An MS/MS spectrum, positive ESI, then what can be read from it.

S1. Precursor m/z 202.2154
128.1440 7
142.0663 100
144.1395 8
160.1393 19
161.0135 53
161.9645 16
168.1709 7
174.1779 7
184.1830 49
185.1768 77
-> Ion formula probably C12H28NO+. Some main peaks are unassigned, so the spectrum may be mixed. Retention time: 15.8 min.

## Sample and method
Organism: Mus musculus
Acquired on: LTQ Orbitrap Velos Pro
Time: 2 days
Material: lung
Method: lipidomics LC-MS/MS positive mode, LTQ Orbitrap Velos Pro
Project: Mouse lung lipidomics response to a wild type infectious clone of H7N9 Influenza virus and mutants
Tags: omics, lipidomics, H7N9
